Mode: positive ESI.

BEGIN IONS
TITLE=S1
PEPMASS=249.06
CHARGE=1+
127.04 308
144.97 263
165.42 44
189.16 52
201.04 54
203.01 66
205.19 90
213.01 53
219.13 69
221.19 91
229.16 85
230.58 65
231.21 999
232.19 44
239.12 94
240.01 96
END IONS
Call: Ion formula probably C9H13O8+. This spectrum alone may not be enough to confirm it. Eluted at 1214 s. CE 35.

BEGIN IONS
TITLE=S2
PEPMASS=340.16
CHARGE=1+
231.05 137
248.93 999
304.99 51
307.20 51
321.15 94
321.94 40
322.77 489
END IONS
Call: Ion formula probably C13H26NO9+. This spectrum alone may not be enough to confirm it. Eluted at 1209 s. CE 35.

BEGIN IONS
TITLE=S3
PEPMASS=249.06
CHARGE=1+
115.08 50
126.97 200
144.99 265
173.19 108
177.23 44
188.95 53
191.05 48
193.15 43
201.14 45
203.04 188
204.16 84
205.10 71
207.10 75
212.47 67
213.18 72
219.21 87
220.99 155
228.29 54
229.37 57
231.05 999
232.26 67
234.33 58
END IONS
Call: Ion formula probably C9H13O8+. This spectrum alone may not be enough to confirm it. (p = 0.57). Eluted at 1217 s. CE 35.
Chance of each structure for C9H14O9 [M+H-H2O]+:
  O=C(O)CC(=O)OCC1OC(O)C(O)C(O)C1O, p=28%
  not listed, p=72%

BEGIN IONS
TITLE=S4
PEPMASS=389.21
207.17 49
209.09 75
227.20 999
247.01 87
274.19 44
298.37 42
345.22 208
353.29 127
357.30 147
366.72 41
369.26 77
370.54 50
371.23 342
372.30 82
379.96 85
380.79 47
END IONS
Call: Ion formula probably C16H29N4O7+. This spectrum alone may not be enough to confirm it. Eluted at 1197 s. CE 35.

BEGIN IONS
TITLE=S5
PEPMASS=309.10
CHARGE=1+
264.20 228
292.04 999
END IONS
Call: Ion formula probably C15H17O7+. This spectrum alone may not be enough to confirm it. Eluted at 1202 s. CE 35.

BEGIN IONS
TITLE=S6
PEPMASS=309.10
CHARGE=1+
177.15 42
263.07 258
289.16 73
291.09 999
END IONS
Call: Ion formula probably C15H17O7+. This spectrum alone may not be enough to confirm it. (p = 0.68). Eluted at 1189 s. CE 35.

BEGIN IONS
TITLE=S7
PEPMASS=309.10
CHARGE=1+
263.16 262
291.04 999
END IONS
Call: Ion formula probably C15H17O7+. This spectrum alone may not be enough to confirm it. Eluted at 1193 s. CE 35.

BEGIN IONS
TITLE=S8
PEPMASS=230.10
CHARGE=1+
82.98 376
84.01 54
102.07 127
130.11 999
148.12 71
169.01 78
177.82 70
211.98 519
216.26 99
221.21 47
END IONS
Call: Ion formula probably C10H16NO5+. This spectrum alone may not be enough to confirm it. Eluted at 1184 s. CE 35.

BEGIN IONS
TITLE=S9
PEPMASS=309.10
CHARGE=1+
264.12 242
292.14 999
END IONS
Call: Ion formula probably C15H17O7+. This spectrum alone may not be enough to confirm it. Eluted at 1204 s. CE 35.

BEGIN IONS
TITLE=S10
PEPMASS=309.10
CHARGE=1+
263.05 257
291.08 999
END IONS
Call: Ion formula probably C15H17O7+. This spectrum alone may not be enough to confirm it. Eluted at 1196 s. CE 35.

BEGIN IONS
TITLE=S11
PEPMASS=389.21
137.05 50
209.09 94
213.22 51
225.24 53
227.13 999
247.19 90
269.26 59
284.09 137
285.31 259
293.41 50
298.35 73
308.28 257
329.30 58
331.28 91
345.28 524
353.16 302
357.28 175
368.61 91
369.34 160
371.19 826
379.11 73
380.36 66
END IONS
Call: Ion formula probably C16H29N4O7+. This spectrum alone may not be enough to confirm it. Eluted at 1195 s. CE 35.

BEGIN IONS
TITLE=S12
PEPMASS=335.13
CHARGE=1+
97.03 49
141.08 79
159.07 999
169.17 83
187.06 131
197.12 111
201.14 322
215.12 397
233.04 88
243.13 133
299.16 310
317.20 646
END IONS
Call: Ion formula probably C14H23O9+. This spectrum alone may not be enough to confirm it. Eluted at 1219 s. CE 35.

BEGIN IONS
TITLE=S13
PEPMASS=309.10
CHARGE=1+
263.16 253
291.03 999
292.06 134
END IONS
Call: Ion formula probably C15H17O7+. This spectrum alone may not be enough to confirm it. Eluted at 1199 s. CE 35.

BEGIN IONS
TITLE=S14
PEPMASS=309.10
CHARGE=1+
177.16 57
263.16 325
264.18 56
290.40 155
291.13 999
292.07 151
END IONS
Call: Ion formula probably C15H17O7+. This spectrum alone may not be enough to confirm it. Eluted at 1205 s. CE 35.

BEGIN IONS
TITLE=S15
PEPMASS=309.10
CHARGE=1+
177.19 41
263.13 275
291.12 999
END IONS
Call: Ion formula probably C15H17O7+. This spectrum alone may not be enough to confirm it. Eluted at 1197 s. CE 35.

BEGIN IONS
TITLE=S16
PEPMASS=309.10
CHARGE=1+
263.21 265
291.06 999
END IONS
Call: Ion formula probably C15H17O7+. This spectrum alone may not be enough to confirm it. Eluted at 1207 s. CE 35.

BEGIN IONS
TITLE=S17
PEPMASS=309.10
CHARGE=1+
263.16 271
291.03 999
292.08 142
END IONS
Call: Ion formula probably C15H17O7+. This spectrum alone may not be enough to confirm it. Eluted at 1201 s. CE 35.

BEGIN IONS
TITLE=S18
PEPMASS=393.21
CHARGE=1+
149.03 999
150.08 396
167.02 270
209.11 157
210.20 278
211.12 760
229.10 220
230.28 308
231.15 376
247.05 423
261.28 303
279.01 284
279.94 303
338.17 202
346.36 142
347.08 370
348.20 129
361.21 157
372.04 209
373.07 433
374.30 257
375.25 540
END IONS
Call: Ion formula probably C19H29N4O5+. This spectrum alone may not be enough to confirm it. Eluted at 1207 s. CE 35.

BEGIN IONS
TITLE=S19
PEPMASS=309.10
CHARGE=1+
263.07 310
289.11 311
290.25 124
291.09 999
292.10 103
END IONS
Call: Ion formula probably C15H17O7+. This spectrum alone may not be enough to confirm it. (p = 0.73). Eluted at 1183 s. CE 35.

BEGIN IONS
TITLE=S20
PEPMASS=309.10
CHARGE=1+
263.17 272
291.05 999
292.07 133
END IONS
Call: Ion formula probably C15H17O7+. This spectrum alone may not be enough to confirm it. Eluted at 1203 s. CE 35.

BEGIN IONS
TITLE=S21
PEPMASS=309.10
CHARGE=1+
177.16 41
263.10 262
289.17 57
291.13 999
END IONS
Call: Ion formula probably C15H17O7+. This spectrum alone may not be enough to confirm it. Eluted at 1191 s. CE 35.

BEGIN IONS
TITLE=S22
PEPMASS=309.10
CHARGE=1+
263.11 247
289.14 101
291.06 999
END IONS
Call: Ion formula probably C15H17O7+. This spectrum alone may not be enough to confirm it. Eluted at 1187 s. CE 35.

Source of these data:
Listed for the study as a whole: Medicago truncatula, blank sample
Acquired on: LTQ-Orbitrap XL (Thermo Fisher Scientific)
Run details: treatment: 18O-labeled; tissue: shoot; organism: Medicago truncatula
Study: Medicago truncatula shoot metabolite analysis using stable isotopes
